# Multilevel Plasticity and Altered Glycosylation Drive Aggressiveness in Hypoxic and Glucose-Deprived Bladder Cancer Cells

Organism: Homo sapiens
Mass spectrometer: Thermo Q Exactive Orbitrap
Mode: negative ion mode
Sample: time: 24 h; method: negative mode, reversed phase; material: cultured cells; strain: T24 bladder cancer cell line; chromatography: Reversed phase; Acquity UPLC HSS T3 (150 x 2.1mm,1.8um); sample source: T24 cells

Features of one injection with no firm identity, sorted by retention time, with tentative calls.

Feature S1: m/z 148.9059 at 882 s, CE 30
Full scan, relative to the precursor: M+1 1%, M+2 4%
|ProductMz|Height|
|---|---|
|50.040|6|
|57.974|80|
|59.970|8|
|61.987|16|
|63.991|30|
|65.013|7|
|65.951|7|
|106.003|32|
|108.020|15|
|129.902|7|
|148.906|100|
Reads as inorganic or metal-containing ion. Confidence 0.80.

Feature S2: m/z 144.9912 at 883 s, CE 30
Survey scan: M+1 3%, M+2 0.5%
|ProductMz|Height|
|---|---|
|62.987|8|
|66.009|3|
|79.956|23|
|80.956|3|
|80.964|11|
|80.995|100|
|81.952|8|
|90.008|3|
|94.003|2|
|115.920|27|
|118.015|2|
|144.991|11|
Reads as inorganic or metal-containing ion. Confidence 0.80.

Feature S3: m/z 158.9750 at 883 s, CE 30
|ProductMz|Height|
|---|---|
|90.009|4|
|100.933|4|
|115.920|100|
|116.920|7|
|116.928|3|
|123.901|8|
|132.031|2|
Reads as inorganic or metal-containing ion. Confidence 0.80. The spectrum may be mixed.

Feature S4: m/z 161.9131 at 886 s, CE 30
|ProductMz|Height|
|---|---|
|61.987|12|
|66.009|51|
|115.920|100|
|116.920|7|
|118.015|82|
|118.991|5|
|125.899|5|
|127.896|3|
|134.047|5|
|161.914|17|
Reads as inorganic or metal-containing ion. Confidence 0.80. The spectrum may be mixed.

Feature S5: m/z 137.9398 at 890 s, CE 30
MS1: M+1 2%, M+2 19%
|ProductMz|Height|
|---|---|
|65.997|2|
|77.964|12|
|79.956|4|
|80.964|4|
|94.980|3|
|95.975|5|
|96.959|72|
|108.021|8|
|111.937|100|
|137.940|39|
Reads as inorganic or metal-containing ion. Confidence 0.80.

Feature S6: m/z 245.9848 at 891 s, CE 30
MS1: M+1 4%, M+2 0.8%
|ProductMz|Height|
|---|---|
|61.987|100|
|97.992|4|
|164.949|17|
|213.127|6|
Reads as inorganic or metal-containing ion. Confidence 0.65.

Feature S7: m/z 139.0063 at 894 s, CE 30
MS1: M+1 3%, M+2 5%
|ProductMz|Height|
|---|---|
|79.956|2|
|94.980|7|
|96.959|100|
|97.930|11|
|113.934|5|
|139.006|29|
Ion C3H7O4S-, likely [M-H]- of C3H8O4S; structure open.

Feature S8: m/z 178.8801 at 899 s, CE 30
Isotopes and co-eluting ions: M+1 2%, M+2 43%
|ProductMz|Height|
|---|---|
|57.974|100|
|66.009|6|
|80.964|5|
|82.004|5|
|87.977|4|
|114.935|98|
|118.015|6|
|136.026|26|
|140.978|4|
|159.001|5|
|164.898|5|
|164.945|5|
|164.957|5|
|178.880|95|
Reads as inorganic or metal-containing ion. Confidence 0.80.

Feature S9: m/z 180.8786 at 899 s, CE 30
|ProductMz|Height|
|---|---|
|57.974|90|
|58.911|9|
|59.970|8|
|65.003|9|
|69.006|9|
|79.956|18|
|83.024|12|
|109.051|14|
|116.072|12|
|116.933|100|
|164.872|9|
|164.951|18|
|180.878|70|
Reads as inorganic or metal-containing ion. Confidence 0.80.

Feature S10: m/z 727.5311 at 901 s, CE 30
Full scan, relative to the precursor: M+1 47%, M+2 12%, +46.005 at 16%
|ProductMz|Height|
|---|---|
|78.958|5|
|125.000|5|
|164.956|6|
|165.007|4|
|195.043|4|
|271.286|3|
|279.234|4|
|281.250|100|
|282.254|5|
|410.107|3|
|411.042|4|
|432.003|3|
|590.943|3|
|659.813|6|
Probably PA 38:2, C41H77O8P, as [M-H]-. A better scan would help confirm this. Confidence 0.84.
Fragment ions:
125.000: C2H6O4P-
281.250: C18H33O2-

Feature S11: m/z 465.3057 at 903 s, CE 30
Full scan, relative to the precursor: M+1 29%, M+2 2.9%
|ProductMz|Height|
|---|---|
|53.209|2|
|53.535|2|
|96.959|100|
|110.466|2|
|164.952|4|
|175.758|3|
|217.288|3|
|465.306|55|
Ion formula C27H45O4S-; adduct and structure open. A better scan would help confirm this.

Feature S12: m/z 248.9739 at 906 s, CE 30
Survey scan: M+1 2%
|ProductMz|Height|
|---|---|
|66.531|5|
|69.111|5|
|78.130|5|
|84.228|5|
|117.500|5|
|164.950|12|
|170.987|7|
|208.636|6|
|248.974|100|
Reads as inorganic or metal-containing ion. Confidence 0.80.

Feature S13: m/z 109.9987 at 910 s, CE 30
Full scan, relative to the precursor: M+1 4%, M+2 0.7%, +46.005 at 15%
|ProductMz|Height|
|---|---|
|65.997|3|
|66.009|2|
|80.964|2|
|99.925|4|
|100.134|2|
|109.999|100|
Reads as inorganic or metal-containing ion. A better scan would help confirm this. Confidence 0.78.

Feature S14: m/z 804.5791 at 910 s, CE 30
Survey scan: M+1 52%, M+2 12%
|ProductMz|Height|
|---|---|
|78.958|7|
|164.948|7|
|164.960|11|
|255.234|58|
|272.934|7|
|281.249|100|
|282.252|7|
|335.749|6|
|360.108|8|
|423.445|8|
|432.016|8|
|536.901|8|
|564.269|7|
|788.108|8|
Probably PC 34:1, C42H82NO8P, as [M+HCOO]-. Confidence 0.86.
Fragment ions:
164.960: C3H2O6P-
255.234: C16H31O2-
281.249: C18H33O2-
360.108: C11H23NO10P-

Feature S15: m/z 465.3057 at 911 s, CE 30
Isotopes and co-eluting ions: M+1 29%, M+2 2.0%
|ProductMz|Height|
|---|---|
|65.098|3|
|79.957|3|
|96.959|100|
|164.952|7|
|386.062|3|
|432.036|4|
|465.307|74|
Ion formula C27H45O4S-; adduct and structure open. A better scan would help confirm this.
